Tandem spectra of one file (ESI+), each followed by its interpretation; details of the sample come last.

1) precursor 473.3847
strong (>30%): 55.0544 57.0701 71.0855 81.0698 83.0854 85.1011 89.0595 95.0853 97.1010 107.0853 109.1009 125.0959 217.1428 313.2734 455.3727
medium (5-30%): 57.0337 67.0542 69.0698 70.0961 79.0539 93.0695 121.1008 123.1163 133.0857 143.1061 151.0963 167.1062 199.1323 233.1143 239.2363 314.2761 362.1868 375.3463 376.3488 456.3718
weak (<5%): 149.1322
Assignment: Fragment formulas: 313.2734 C19H37O3+, 217.1428 C11H21O4+. Best ion formula, uncertain: C27H53O6+. Observed at 8.6 min.

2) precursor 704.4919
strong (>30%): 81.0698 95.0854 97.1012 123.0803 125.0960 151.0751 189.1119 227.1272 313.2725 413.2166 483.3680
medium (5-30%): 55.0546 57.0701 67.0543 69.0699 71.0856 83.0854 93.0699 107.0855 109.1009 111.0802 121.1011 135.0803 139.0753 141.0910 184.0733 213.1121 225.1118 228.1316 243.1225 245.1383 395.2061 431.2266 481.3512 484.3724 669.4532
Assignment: Mass differences fit H2O + NH3 to 669.4532. Assigned ions: 227.1272 C12H19O4+, 189.1119 C9H17O4+, 151.0751 C9H11O2+, 125.0960 C8H13O+. Best ion formula, uncertain: C37H70NO11+. Observed at 8.6 min.

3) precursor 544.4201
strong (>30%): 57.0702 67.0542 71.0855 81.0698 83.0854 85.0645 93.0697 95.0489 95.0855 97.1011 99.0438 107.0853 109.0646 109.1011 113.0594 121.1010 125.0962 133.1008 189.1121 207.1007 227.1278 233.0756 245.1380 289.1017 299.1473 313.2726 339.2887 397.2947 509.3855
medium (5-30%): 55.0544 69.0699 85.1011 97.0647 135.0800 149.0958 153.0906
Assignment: Best ion formula, uncertain: C30H58NO7+. Observed at 8.6 min.

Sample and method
Source given for the study: built environment
Instrument: Q Exactive
Study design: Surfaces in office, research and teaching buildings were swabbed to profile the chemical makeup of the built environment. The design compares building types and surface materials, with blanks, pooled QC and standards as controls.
Extract: 50% ethanol
Method: C18 positive ESI Q Exactive Plus
Setting: teaching building
Surface location: door_handle_labOrOffice
Material: metal surface swab
Project: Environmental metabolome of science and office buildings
Tags: built environment
